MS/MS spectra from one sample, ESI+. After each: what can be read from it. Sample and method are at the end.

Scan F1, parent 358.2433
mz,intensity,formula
87.044,16,C4H7O2+
89.060,100,C4H9O2+
103.039,59,C4H7O3+
131.070,5,C6H11O3+
133.086,74,C6H13O3+
147.065,15,C6H11O4+
163.097,4,C7H15O4+
177.112,18,C8H17O4+
191.091,12,C8H15O5+
221.139,4,
235.118,6,
239.149,5,C10H23O6+
283.175,5,C12H27O7+ (C3H9NO lost)
323.169,7,
327.201,36,C14H31O8+ (CH5N lost)
341.179,7,
Call: Best ion formula, uncertain: C15H36NO8+. Elutes at 3.2 min.

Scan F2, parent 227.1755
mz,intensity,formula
81.070,3,
83.086,5,C6H11+
84.960,4,
90.977,38,
95.085,4,C7H11+
100.112,100,C6H14N+
109.101,4,
123.080,4,
163.002,4,
203.939,4,
208.943,3,
209.166,30,C12H21N2O+ (H2O lost)
227.176,55,precursor
Call: Ion C12H23N2O2+, likely [M+H]+ of C12H22N2O2; structure open. Elutes at 3.5 min.
Candidates for C12H22N2O2 [M+H]+, with the chance of each: 1,8-diazacyclotetradecane-2,7-dione, O=C1CCCCC(=O)NCCCCCCN1, p=0.43; other, p=0.57

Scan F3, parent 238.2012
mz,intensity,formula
99.081,3,
105.033,4,
114.119,4,
117.091,100,C6H13O2+
161.070,5,
175.133,14,C9H19O3+ (C2H9NO lost)
178.091,13,
179.070,20,
193.143,91,C9H21O4+ (C2H7N lost)
238.201,5,precursor
Call: Best ion formula, uncertain: C11H28NO4+. Likely class: Organooxygen compounds. Elutes at 3.4 min.
Candidates for C11H24O4 [M+NH4]+, with the chance of each: 1-[1-(1-ethoxypropan-2-yloxy)propan-2-yloxy]propan-2-ol, CCOCC(C)OCC(C)OCC(C)O, p=0.12; 3-[3-(3-ethoxypropoxy)propoxy]propan-1-ol, CCOCCCOCCCOCCCO, p=0.05; other, p=0.83

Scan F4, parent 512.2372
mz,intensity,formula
87.044,5,C4H7O2+
89.060,100,C4H9O2+ (piece *CCOCCO)
133.086,85,C6H13O3+ (piece *CCOCCOCCO)
177.112,26,C8H17O4+ (piece *CCOCCOCCOCCO)
221.139,6,C10H21O5+ (piece *CCOCCOCCOCCOCCO)
327.200,4,
371.227,4,
415.254,77,C18H39O10+ (piece *OCCOCCOCCOCCOCCOCCOCCOCCOCCO)
432.279,13,
Call: Likely O=S(=O)(O)OCCOCCOCCOCCOCCOCCOCCOCCOCCO (C18H38O13S, [M+NH4]+). Likely class: Organic sulfuric acids and derivatives. Elutes at 3.5 min.
Candidates for C18H38O13S [M+NH4]+, with the chance of each: O=S(=O)(O)OCCOCCOCCOCCOCCOCCOCCOCCOCCO, p=0.72; other, p=0.28

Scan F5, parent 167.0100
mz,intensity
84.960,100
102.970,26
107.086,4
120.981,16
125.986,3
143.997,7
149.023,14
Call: Likely calcium adduct ion: CaC3H8N2O2Na+. Elutes at 3.3 min.

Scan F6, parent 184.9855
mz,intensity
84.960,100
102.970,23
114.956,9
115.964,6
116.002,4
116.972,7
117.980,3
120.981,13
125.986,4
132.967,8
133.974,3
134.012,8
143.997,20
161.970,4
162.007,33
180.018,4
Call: Likely inorganic or metal-containing ion. Elutes at 3.5 min.

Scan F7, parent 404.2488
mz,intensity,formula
87.044,100,C4H7O2+
89.060,15,C4H9O2+
95.049,3,
113.060,10,C6H9O2+
131.070,16,C6H11O3+
133.086,10,C6H13O3+
157.086,4,C8H13O3+
175.097,10,C8H15O4+
351.200,6,C16H31O8+ (2 H2O + NH3 lost)
Call: Best ion formula, uncertain: C16H38NO10+. Another ion of the same compound would help confirm this. Elutes at 3.3 min.

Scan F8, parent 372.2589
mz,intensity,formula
87.044,8,C4H7O2+
89.060,100,C4H9O2+
103.039,15,C4H7O3+
133.086,89,C6H13O3+
147.065,3,
177.112,27,C8H17O4+
239.149,10,C10H23O6+
327.165,4,
327.201,79,C14H31O8+ (C2H7N lost)
341.180,3,
372.261,8,precursor
Call: Ion C16H38NO8+, likely [M+NH4]+ of C16H34O8; structure open. Likely class: Organooxygen compounds. Elutes at 3.3 min.
Candidates for C16H34O8 [M+NH4]+, with the chance of each: CCOCCOCCOCCOCCOCCOCCOCCO, p=0.30; CCC(O)COCCOCCOCCOCCOCCOCCO, p=0.05; other, p=0.65

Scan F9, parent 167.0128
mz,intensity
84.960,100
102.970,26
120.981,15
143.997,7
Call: Likely inorganic or metal-containing ion. Elutes at 3.1 min.

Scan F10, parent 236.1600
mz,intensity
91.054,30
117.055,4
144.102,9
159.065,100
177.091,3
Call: Small ions: 144.102 C7H14NO2+. No formula scored well. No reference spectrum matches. Elutes at 3.0 min.

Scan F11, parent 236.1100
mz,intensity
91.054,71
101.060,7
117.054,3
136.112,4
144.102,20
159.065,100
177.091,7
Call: Small ions: 91.054 C7H7+. Commonly read as 91.054 (benzyl or tropylium), though other structures fit. No formula scored well. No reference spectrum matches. Elutes at 3.0 min.

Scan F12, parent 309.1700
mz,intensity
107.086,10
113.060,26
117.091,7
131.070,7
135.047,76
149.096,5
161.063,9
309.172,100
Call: Small ions: 149.096 C10H13O+, 131.070 C6H11O3+, 117.091 C6H13O2+, 113.060 C6H9O2+, 107.086 C8H11+. No formula scored well. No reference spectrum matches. Elutes at 3.2 min.

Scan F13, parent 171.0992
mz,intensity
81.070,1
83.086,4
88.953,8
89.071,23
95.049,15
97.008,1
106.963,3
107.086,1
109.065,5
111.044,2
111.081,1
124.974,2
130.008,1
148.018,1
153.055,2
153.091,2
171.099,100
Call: Composition C7H16NaO3+; not identified further. Another ion of the same compound would help confirm this. Elutes at 3.1 min.

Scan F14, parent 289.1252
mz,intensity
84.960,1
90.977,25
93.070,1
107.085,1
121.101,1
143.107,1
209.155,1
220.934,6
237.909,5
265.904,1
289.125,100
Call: Composition C11H22NaO7+; not identified further. Another ion of the same compound would help confirm this. Elutes at 3.4 min.

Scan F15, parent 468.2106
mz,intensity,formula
87.044,3,
89.060,85,C4H9O2+
133.086,72,C6H13O3+
177.112,25,C8H17O4+
221.137,3,
283.174,6,C12H27O7+
327.201,5,C14H31O8+
371.228,100,C16H35O9+ (H3NO3S lost)
388.254,10,
Call: [M+NH4]+ of C16H34O12S; best candidate, uncertain: O=S(=O)(O)OCCOCCOCCOCCOCCOCCOCCOCCO. Elutes at 3.2 min.
Candidates for C16H34O12S [M+NH4]+, with the chance of each: O=S(=O)(O)OCCOCCOCCOCCOCCOCCOCCOCCO, p=0.66; other, p=0.34

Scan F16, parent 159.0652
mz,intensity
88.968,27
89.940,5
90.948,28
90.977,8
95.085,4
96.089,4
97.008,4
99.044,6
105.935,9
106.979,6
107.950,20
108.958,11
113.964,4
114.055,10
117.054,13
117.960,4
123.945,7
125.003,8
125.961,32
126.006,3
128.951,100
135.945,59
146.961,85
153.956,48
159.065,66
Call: Likely inorganic or metal-containing ion. Possibly formed in the source. Elutes at 3.1 min.

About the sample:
Source given for the study: environmental samples
Acquired on: Q Exactive
Setting: coral reef, Moorea
Material: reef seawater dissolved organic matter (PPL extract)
Extract: solid-phase extraction (PPL)
Study: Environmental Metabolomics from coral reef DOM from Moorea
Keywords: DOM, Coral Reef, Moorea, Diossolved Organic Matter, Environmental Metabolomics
